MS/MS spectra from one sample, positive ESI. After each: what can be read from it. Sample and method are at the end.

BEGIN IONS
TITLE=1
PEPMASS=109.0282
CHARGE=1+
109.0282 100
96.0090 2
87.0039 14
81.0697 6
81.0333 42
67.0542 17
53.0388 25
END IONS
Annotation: [M+H-H2O]+ of C6H6O3; a weak lead is 5-Hydroxymethyl-2-furancarboxaldehyde, O=Cc1ccc(CO)o1 or something close to it. Eluted at 2.5 min.
Candidates, with the chance of each: 5-Hydroxymethyl-2-furancarboxaldehyde, O=Cc1ccc(CO)o1 as [M+H-H2O]+: 27% | 1,4-benzoquinone, O=C1C=CC(=O)C=C1 as [M+H]+: 4% | other: 69%
Fragment ions: 53.0388 C4H5+ loss of C2O2 | 81.0333 C5H5O+ loss of CO | 109.0282 C6H5O2+ precursor

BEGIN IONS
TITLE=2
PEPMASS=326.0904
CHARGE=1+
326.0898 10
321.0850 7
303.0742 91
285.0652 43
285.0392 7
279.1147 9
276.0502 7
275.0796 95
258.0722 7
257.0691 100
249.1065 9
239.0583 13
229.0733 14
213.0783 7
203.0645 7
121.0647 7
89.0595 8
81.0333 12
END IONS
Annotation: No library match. No formula scored well. Small ions: 121.0647 C8H9O+, 89.0595 C4H9O2+, 81.0333 C5H5O+. Eluted at 2.5 min.

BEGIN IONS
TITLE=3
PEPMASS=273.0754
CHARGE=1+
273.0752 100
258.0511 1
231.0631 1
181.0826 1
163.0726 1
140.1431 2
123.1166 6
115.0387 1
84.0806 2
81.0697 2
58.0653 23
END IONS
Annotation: Tentative composition C15H13O5+. Eluted at 2.5 min.

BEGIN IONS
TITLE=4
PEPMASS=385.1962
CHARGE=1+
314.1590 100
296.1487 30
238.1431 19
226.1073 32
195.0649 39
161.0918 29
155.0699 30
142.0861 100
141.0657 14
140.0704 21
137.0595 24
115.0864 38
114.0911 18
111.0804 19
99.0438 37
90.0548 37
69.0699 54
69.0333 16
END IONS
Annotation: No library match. Candidate ion formulas, none certain: C18H29N2O7+, score 0.68. Top candidate: [M+H]+ of C18H28N2O7. Under C18H29N2O7+: peaks explained: 314.1590 C15H24NO6+, 296.1487 C15H22NO5+, 238.1431 C13H20NO3+, 226.1073 C11H16NO4+, 195.0649 C10H11O4+, 161.0918 C6H13N2O3+, 155.0699 C8H11O3+, 142.0861 C7H12NO2+, 141.0657 C6H9N2O2+, 140.0704 C7H10NO2+, 137.0595 C8H9O2+, 115.0864 C5H11N2O+, 114.0911 C6H12NO+, 111.0804 C7H11O+, 99.0438 C5H7O2+, 90.0548 C3H8NO2+, 69.0699 C5H9+, 69.0333 C4H5O+. Eluted at 2.5 min.

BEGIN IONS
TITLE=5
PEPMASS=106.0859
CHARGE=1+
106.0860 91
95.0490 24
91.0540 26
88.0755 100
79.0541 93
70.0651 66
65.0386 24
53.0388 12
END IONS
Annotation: [M+H]+ of C4H11NO2, probably Diethanolamine, OCCNCCO. Likely class: Organonitrogen compounds. Eluted at 2.5 min.
Candidates for C4H11NO2 [M+H]+, with the chance of each: Diethanolamine, OCCNCCO: 87% | other: 13%
Fragment ions: 53.0388 C4H5+ loss of 2 H2O + NH3 | 70.0651 C4H8N+ loss of 2 H2O | 88.0755 C4H10NO+ loss of H2O | 106.0860 C4H12NO2+ precursor

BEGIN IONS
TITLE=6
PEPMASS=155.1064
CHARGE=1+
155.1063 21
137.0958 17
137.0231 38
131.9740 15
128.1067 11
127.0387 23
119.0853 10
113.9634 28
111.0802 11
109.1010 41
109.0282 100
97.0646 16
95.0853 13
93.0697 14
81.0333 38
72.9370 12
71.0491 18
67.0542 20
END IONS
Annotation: Ion C9H15O2+, likely [M+H]+ of C9H14O2; structure open. Eluted at 2.5 min.

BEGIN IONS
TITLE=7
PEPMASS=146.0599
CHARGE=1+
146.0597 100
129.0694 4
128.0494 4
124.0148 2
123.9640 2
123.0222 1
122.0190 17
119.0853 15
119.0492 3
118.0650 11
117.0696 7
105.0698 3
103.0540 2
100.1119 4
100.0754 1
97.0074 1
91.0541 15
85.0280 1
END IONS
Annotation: Tentative composition C9H8NO+. Eluted at 2.5 min.

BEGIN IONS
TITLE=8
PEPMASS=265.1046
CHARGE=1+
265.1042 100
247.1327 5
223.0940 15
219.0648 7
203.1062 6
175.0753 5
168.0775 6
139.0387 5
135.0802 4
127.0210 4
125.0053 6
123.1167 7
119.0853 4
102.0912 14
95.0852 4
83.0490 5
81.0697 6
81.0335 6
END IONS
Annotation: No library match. No formula scored well. Precursor loses C2H2O to 223.0940. Small ions: 139.0387 C7H7O3+, 135.0802 C9H11O+, 123.1167 C9H15+, 119.0853 C9H11+, 102.0912 C5H12NO+, 95.0852 C7H11+, 83.0490 C5H7O+, 81.0697 C6H9+, 81.0335 C5H5O+. Eluted at 2.5 min.

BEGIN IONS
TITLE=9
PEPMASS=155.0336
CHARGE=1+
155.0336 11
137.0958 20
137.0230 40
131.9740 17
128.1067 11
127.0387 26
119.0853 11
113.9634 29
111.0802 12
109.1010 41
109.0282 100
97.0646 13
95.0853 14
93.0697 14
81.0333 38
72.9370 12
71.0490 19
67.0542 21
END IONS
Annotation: Ion C7H7O4+, likely [M+H]+ of C7H6O4; structure open. Eluted at 2.5 min.
Fragment ions: 67.0542 C5H7+ loss of C2O4 | 71.0490 C4H7O+ loss of C3O3 | 81.0333 C5H5O+ loss of C2H2O3 | 109.0282 C6H5O2+ loss of CH2O2 | 127.0387 C6H7O3+ loss of CO | 137.0230 C7H5O3+ loss of H2O | 155.0336 C7H7O4+ precursor

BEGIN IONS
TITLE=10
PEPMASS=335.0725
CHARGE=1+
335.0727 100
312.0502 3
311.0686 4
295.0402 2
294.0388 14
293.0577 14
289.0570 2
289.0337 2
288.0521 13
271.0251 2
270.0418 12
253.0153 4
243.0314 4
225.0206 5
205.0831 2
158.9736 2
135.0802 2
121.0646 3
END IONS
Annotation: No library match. No formula scored well. Small ions: 135.0802 C9H11O+, 121.0646 C8H9O+. Eluted at 2.6 min.

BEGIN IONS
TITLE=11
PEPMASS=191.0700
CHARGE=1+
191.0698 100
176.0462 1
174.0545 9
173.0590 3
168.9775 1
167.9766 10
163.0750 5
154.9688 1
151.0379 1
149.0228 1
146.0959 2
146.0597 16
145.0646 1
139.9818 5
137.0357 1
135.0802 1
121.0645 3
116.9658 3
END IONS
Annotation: Ion formula C11H11O3+; adduct and structure open. Possibly formed in the source. Eluted at 2.6 min.

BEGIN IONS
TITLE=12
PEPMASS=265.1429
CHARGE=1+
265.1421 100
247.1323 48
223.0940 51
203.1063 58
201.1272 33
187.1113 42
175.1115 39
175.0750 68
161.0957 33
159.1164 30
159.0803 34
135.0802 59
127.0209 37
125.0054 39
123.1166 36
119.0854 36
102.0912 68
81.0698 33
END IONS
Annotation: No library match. No formula scored well. Precursor loses H2O to 247.1323, CH2O2 + H2O to 201.1272, C6H10O4 to 119.0854. Small ions: 159.1164 C12H15+, 135.0802 C9H11O+, 123.1166 C9H15+, 119.0854 C9H11+, 102.0912 C5H12NO+, 81.0698 C6H9+. Eluted at 2.6 min.

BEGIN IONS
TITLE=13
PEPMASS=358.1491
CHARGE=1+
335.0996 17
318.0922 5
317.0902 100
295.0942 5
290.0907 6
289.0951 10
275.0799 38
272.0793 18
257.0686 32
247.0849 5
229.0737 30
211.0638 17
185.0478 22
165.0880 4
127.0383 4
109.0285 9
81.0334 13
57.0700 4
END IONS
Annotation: Tentative composition C16H24NO8+. This ion alone may not settle the call. Eluted at 2.6 min.

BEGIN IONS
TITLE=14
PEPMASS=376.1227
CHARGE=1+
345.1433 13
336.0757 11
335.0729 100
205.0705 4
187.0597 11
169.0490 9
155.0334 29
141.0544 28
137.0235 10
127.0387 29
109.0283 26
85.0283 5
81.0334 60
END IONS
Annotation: Ion C15H22NO10+, likely [M+NH4]+ of C15H18O10; structure open. Eluted at 2.6 min.
Fragment ions: 81.0334 C5H5O+ | 85.0283 C4H5O2+ | 109.0283 C6H5O2+ | 127.0387 C6H7O3+ | 137.0235 C7H5O3+ | 141.0544 C7H9O3+ | 155.0334 C7H7O4+ | 169.0490 C8H9O4+ | 187.0597 C8H11O5+ | 205.0705 C8H13O6+

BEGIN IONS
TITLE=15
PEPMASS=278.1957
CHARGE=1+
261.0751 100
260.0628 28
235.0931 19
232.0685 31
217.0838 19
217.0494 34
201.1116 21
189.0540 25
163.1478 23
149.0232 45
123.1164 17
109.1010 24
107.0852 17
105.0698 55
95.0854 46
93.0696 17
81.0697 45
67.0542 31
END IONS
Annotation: Tentative composition C13H28NO5+. This ion alone may not settle the call. Eluted at 2.6 min.

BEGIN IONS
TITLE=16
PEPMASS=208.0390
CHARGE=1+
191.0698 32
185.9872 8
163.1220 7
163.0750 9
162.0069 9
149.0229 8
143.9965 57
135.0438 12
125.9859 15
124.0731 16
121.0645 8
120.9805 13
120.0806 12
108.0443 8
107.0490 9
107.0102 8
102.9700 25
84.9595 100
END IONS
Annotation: Reads as calcium adduct ion (CaC7H10N3O2+). This scan alone may not settle the call. Eluted at 2.6 min.

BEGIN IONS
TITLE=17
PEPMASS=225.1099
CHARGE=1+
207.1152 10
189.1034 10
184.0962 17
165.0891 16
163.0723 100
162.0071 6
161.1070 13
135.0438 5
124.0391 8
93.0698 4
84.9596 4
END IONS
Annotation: Ion C10H18NaO4+, likely [M+Na]+ of C10H18O4; structure open. This scan alone may not settle the call. Eluted at 2.6 min.
Fragment ions: 93.0698 C7H9+ | 163.0723 C8H12NaO2+ loss of C2H6O2 | 165.0891 C8H14NaO2+ loss of C2H4O2

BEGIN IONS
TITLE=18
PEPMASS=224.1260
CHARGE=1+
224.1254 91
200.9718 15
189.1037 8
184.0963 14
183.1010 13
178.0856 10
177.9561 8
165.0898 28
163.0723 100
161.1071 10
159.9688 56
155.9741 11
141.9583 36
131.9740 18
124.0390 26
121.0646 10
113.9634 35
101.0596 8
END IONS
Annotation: Tentative composition C10H19NNaO3+. This ion alone may not settle the call. Eluted at 2.6 min.

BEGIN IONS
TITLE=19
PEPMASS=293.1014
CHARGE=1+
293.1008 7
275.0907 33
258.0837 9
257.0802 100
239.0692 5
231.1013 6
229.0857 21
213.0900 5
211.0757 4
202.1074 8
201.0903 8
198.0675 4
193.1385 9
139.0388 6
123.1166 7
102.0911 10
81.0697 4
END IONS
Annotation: [M+H]+ of C15H16O6, probably Altenuene, COc1cc(O)c2c(c1)C1=CC(O)C(O)CC1(C)OC2=O. Eluted at 2.6 min.
Candidates for C15H16O6 [M+H]+, with the chance of each: Altenuene, COc1cc(O)c2c(c1)C1=CC(O)C(O)CC1(C)OC2=O: 90% | other: 10%
Fragment ions: 81.0697 C6H9+ | 139.0388 C7H7O3+ | 201.0903 C13H13O2+ loss of C2H4O4 | 211.0757 C14H11O2+ loss of CH6O4 | 213.0900 C14H13O2+ loss of CH4O4 | 229.0857 C14H13O3+ loss of CH2O2 + H2O | 231.1013 C14H15O3+ loss of CH2O3 | 239.0692 C15H11O3+ loss of 3 H2O | 257.0802 C15H13O4+ loss of 2 H2O | 275.0907 C15H15O5+ loss of H2O | 293.1008 C15H17O6+ precursor

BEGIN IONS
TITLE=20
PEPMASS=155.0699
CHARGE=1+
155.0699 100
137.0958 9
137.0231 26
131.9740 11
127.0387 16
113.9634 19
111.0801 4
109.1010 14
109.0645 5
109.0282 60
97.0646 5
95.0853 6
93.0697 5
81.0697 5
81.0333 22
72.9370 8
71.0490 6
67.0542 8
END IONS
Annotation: Tentative composition C8H11O3+. Eluted at 2.6 min.
Fragment ions: 67.0542 C5H7+ loss of C3H4O3 | 71.0490 C4H7O+ loss of C4H4O2 | 81.0333 C5H5O+ loss of C3H6O2 | 81.0697 C6H9+ loss of C2H2O3 | 93.0697 C7H9+ loss of CH2O3 | 97.0646 C6H9O+ loss of C2H2O2 | 109.0282 C6H5O2+ loss of C2H6O | 109.0645 C7H9O+ loss of CH2O2 | 111.0801 C7H11O+ loss of CO2 | 127.0387 C6H7O3+ loss of C2H4 | 155.0699 C8H11O3+ precursor

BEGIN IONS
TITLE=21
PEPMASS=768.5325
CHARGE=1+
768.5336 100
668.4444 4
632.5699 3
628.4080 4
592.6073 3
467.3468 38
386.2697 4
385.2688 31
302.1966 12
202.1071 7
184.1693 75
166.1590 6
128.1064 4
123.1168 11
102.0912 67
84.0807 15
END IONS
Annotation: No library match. No formula scored well. Small ions: 166.1590 C11H20N+, 123.1168 C9H15+, 102.0912 C5H12NO+, 84.0807 C5H10N+. Often a marker: 84.0807 (lysine or pipecolate immonium); isomers are possible. Eluted at 2.6 min.

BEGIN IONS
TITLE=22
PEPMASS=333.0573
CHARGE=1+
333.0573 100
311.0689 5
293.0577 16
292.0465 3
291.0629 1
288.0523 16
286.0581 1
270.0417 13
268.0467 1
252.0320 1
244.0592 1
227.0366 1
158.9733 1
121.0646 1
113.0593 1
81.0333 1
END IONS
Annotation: Ion formula C14H14NaO8+; adduct and structure open. This ion alone may not settle the call. Eluted at 2.6 min.

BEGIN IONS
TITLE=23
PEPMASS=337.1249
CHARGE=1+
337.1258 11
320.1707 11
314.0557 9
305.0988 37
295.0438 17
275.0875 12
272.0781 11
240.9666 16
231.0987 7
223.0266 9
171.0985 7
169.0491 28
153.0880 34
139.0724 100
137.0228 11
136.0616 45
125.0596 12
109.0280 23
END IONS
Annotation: Tentative composition C15H22NaO7+. This ion alone may not settle the call. Eluted at 2.6 min.
Fragment ions: 109.0280 C6H5O2+ | 125.0596 C7H9O2+ | 137.0228 C7H5O3+ | 139.0724 C6H12NaO2+ | 153.0880 C7H14NaO2+ | 169.0491 C8H9O4+ | 171.0985 C7H16NaO3+ | 231.0987 C12H16NaO3+ | 275.0875 C13H16NaO5+ loss of C2H6O2 | 305.0988 C14H18NaO6+ loss of CH4O | 337.1258 C15H22NaO7+ precursor

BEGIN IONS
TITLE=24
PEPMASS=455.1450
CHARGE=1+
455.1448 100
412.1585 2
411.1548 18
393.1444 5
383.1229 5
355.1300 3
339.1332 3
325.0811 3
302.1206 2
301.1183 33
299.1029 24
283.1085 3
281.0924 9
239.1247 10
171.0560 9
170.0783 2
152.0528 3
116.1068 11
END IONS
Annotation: Ion C18H28N2NaO8S+, likely [M+Na]+ of C18H28N2O8S; structure open. Eluted at 2.7 min.
Fragment ions: 116.1068 C6H14NO+ | 152.0528 C8H10NS+ | 170.0783 C6H13NNaO3+ | 171.0560 C5H12N2NaOS+ | 239.1247 C11H20NaO4+ | 283.1085 C11H20N2NaO3S+ | 325.0811 C12H18N2NaO5S+ | 339.1332 C14H24N2NaO4S+ | 355.1300 C14H24N2NaO5S+ | 383.1229 C15H24N2NaO6S+ loss of C3H4O2 | 393.1444 C17H26N2NaO5S+ loss of CH2O3 | 411.1548 C17H28N2NaO6S+ loss of CO2 | 455.1448 C18H28N2NaO8S+ precursor

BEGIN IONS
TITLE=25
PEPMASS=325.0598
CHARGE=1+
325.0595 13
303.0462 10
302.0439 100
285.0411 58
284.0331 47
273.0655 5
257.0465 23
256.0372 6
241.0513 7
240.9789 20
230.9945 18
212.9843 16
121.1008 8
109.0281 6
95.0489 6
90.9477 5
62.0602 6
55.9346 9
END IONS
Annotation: Reads as iron adduct ion (FeC13H19NO5+). Eluted at 2.7 min.

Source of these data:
Species: Alternaria
Acquired on: Q Exactive
Study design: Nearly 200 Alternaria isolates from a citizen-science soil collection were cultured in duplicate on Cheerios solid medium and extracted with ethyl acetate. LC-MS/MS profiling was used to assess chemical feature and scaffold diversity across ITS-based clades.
Time: 3 weeks
Material: fungal culture extract
Method: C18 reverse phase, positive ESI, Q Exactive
Extract: ethyl acetate
Data set: Chemical and Genetic Fungal Diversity
